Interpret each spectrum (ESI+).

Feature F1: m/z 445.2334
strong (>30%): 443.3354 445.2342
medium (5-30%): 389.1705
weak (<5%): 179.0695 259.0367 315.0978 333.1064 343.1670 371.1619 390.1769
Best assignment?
The ion is C20H39NaO7P+. This ion alone may not settle the call. Much of the strong signal is not assigned to this ion. Retention time: 6.2 min.

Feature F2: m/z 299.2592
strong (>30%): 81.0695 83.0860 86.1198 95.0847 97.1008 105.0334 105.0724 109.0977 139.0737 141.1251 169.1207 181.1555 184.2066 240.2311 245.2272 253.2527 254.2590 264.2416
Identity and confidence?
The ion is C18H35O3+. Much of the strong signal is not assigned to this ion. Retention time: 4.9 min.

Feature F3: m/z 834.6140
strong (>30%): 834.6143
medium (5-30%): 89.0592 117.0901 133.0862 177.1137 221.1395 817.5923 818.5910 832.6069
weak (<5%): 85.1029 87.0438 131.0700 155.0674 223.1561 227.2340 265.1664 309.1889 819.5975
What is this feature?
Best ion formula, uncertain: C41H88NO15+. Retention time: 5.8 min.
Peak assignments: 817.5923 = C41H85O15+ (NH3 lost); 265.1664 = C15H23NO3+•; 223.1561 = C13H21NO2+•; 221.1395 = C10H21O5+; 133.0862 = C6H13O3+; 131.0700 = C6H11O3+; 89.0592 = C4H9O2+; 87.0438 = C4H7O2+
Candidates for C41H84O15 [M+NH4]+, with the chance of each: CCCCCCCCCCCCCOCCOCCOCCOCCOCCOCCOCCOCCOCCOCCOCCOCCOCCOCCO, p=0.31; CC(C)CCCCCCCCCCOCCOCCOCCOCCOCCOCCOCCOCCOCCOCCOCCOCCOCCOCCO, p=0.05; something else, p=0.64

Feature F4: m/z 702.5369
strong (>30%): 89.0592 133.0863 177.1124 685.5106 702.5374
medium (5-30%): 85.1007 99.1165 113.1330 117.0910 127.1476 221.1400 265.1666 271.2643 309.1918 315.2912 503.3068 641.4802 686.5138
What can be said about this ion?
Tentatively CCCCCCCCCCCCCOCCOCCOCCOCCOCCOCCOCCOCCOCCOCCOCCO or a related isomer (C35H72O12, [M+NH4]+). Retention time: 6.0 min.
Peak assignments: 702.5374 = precursor; 685.5106 = C35H73O12+ (NH3 lost); 503.3068 = C22H47O12+; 315.2912 = C19H39O3+; 309.1918 = C14H29O7+; 271.2643 = C17H35O2+; 265.1666 = C15H23NO3+•; 177.1124 = C8H17O4+; 133.0863 = C6H13O3+; 127.1476 = C9H19+; 117.0910 = C6H13O2+; 113.1330 = C8H17+; 99.1165 = C7H15+; 89.0592 = C4H9O2+; 85.1007 = C6H13+
Candidates for C35H72O12 [M+NH4]+, with the chance of each: CCCCCCCCCCCCCOCCOCCOCCOCCOCCOCCOCCOCCOCCOCCOCCO, p=0.41; CC(C)CCCCCCCCCCOCCOCCOCCOCCOCCOCCOCCOCCOCCOCCOCCO, p=0.07; something else, p=0.52

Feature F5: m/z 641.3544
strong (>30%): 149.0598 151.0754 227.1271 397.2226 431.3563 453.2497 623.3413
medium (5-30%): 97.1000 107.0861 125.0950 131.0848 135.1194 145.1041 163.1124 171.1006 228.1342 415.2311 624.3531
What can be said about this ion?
Precursor loses H2O to 623.3413. By mass alone: 163.1124 C11H15O+, 107.0861 C8H11+. Retention time: 4.9 min.

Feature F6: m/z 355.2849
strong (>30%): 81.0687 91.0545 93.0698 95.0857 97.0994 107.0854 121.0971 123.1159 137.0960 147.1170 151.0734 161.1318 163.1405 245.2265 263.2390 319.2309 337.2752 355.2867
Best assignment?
Likely the lipid MG 18:2 (C21H38O4, [M+H]+). Retention time: 5.0 min.

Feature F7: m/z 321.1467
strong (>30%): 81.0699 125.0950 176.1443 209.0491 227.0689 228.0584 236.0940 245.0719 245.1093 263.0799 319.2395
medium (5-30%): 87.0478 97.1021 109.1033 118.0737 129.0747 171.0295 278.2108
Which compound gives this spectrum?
By mass alone: 171.0295 C7H7O5+, 81.0699 C6H9+. Retention time: 4.5 min.

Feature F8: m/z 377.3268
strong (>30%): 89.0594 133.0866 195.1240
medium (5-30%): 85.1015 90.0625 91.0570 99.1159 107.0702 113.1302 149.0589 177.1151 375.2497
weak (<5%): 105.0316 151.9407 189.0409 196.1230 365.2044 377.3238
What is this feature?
Best ion formula, uncertain: C21H45O5+. This ion alone may not settle the call. Retention time: 6.3 min.
Peak assignments: 377.3238 = precursor; 107.0702 = C4H11O3+; 85.1015 = C6H13+

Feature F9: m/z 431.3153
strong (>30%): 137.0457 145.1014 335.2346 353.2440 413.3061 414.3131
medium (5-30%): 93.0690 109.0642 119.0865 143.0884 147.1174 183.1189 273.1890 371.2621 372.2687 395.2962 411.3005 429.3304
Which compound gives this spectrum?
The ion is C27H43O4+. This scan alone may not settle the call. Retention time: 4.2 min.

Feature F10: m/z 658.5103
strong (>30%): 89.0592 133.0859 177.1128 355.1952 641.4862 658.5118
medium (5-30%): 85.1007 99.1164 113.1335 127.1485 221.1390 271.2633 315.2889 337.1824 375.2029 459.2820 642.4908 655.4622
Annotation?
Tentatively C13-Alcohol-10-ethoxylate, CCCCCCCCCCCCCOCCOCCOCCOCCOCCOCCOCCOCCOCCOCCO or a related isomer (C33H68O11, [M+NH4]+). Likely class: Organooxygen compounds. Retention time: 5.9 min.
Peak assignments: 658.5118 = precursor; 641.4862 = C33H69O11+ (NH3 lost); 459.2820 = C20H43O11+; 355.1952 = C15H31O9+; 315.2889 = C19H39O3+; 271.2633 = C17H35O2+; 221.1390 = C10H21O5+; 177.1128 = C8H17O4+; 133.0859 = C6H13O3+; 127.1485 = C9H19+; 113.1335 = C8H17+; 99.1164 = C7H15+; 89.0592 = C4H9O2+; 85.1007 = C6H13+
Candidates for C33H68O11 [M+NH4]+, with the chance of each: C13-Alcohol-10-ethoxylate, CCCCCCCCCCCCCOCCOCCOCCOCCOCCOCCOCCOCCOCCOCCO, p=0.40; CC(C)CCCCCCCCCCOCCOCCOCCOCCOCCOCCOCCOCCOCCOCCO, p=0.07; something else, p=0.53

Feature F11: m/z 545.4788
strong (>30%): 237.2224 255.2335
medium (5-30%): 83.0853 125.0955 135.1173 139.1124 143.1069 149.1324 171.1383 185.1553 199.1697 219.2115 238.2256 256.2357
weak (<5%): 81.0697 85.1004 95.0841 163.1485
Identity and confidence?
The ion is C32H65O6+. Retention time: 5.1 min.

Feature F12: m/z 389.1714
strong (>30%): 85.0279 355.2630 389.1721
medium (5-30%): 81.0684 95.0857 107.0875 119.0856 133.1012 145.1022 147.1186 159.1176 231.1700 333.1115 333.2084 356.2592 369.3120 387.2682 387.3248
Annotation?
The ion is C16H31NaO7P+. This ion alone may not settle the call. Retention time: 4.4 min.

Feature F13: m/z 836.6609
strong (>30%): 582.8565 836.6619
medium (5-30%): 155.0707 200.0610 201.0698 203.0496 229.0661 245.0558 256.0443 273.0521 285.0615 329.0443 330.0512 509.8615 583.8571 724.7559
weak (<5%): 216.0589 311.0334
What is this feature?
By mass alone: 155.0707 C8H11O3+. Retention time: 5.0 min.

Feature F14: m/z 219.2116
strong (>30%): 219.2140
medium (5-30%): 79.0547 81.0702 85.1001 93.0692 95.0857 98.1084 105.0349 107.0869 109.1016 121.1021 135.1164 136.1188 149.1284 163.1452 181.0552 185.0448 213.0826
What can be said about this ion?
By mass alone: 135.1164 C10H15+, 109.1016 C8H13+, 95.0857 C7H11+, 81.0702 C6H9+, 79.0547 C6H7+. Retention time: 5.1 min.

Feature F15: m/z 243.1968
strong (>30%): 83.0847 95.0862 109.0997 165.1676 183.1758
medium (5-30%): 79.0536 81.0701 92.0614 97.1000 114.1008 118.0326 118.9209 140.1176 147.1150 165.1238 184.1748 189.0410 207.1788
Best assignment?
Best ion formula, uncertain: C14H27O3+. Retention time: 5.2 min.

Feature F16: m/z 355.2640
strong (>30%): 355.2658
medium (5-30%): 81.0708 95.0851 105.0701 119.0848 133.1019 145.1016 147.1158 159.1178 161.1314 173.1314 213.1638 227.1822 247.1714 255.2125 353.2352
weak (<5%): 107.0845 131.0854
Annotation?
By mass alone: 145.1016 C11H13+, 133.1019 C10H13+, 131.0854 C10H11+, 105.0701 C8H9+, 95.0851 C7H11+. Retention time: 4.5 min.

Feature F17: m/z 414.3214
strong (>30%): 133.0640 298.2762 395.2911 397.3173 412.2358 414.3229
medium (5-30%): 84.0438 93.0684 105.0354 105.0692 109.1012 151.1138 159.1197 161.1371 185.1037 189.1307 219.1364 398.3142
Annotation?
By mass alone: 109.1012 C8H13+, 84.0438 C4H6NO+. Retention time: 4.8 min.

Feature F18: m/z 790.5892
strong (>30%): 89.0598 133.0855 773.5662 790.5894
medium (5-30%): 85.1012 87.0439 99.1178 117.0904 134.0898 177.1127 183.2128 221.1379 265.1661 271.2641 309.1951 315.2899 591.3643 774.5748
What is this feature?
Likely formula C39H80O14 ([M+NH4]+, ion C39H84NO14+). Likely class: Organooxygen compounds. Retention time: 6.1 min.
Peak assignments: 790.5894 = precursor; 773.5662 = C39H81O14+ (NH3 lost); 315.2899 = C19H39O3+; 271.2641 = C17H35O2+; 221.1379 = C10H21O5+; 177.1127 = C8H17O4+; 133.0855 = C6H13O3+; 117.0904 = C6H13O2+; 99.1178 = C7H15+; 89.0598 = C4H9O2+; 87.0439 = C4H7O2+; 85.1012 = C6H13+
Candidates for C39H80O14 [M+NH4]+, with the chance of each: CCCCCCCCCCCCCOCCOCCOCCOCCOCCOCCOCCOCCOCCOCCOCCOCCOCCO, p=0.37; CC(C)CCCCCCCCCCOCCOCCOCCOCCOCCOCCOCCOCCOCCOCCOCCOCCOCCO, p=0.06; something else, p=0.57

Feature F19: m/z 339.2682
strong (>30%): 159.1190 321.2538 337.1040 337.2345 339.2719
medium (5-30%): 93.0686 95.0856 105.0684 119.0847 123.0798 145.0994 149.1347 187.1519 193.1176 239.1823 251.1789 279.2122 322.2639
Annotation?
By mass alone: 95.0856 C7H11+. Retention time: 4.6 min.

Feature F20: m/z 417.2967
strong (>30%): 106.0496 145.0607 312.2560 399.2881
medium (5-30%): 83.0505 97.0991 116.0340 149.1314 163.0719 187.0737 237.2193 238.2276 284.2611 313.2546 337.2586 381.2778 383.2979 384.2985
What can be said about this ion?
Best ion formula, uncertain: C21H41N2O6+. Retention time: 4.9 min.

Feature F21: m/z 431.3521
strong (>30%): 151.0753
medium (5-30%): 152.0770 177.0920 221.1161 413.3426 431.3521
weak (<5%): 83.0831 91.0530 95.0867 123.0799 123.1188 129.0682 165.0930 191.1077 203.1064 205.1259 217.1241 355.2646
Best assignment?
Best ion formula, uncertain: C28H47O3+. This scan alone may not settle the call. Retention time: 4.8 min.
Peak assignments: 431.3521 = precursor; 413.3426 = C28H45O2+ (H2O lost); 177.0920 = C11H13O2+; 151.0753 = C9H11O2+; 123.0799 = C8H11O+

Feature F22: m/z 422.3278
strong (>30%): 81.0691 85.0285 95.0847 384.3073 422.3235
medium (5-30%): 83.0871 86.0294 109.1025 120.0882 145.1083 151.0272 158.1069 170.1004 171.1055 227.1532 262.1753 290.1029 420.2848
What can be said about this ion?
By mass alone: 145.1083 C5H13N4O+, 85.0285 C4H5O2+. Retention time: 4.9 min.

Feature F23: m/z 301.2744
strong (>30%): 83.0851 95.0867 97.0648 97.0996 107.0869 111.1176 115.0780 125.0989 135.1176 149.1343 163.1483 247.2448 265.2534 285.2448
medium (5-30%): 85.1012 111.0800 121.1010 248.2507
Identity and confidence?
Likely formula C18H36O3 ([M+H]+, ion C18H37O3+). Retention time: 5.9 min.

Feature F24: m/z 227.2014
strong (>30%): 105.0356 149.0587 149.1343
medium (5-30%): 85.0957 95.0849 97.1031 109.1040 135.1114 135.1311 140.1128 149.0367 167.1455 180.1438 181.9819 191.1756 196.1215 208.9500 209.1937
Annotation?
Best ion formula, uncertain: C14H27O2+. Much of the strong signal is not assigned to this ion. Retention time: 4.6 min.

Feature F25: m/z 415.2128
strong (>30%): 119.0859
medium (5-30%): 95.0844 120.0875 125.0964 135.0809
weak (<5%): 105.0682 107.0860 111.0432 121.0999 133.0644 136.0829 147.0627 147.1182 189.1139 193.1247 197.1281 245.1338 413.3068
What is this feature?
Likely formula C24H30O6 ([M+H]+, ion C24H31O6+). Retention time: 4.5 min.
Peak assignments: 135.0809 = C9H11O+; 125.0964 = C8H13O+; 119.0859 = C9H11+; 107.0860 = C8H11+
Candidates for C24H30O6 [M+H]+, with the chance of each: Austinoneol, C=C1C2(C)CC3=C(C)C4(C=CC(=O)OC4(C)C)CCC3(C)C1(C(=O)OC)C(=O)C2O, p=0.45; Dimethyldibenzylidene sorbitol, Cc1ccc(C2OC3COC(c4ccc(C)c(C)c4)OC3C(C(O)CO)O2)cc1C, p=0.21; CCc1ccc(C2OC3COC(c4ccc(CC)cc4)OC3C(C(O)CO)O2)cc1, p=0.11; something else, p=0.23

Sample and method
Source: Homo sapiens
MS platform: maXis
Sample metadata: treatment: antibiotic use: <6 months; cesarean delivery: No; material: stool; extract: 90% ethanol; clinical group: rotavirus vaccine non-responder
Project: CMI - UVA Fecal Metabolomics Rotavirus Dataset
Tags: CMI, GNPS, Fecal, Metabolomics
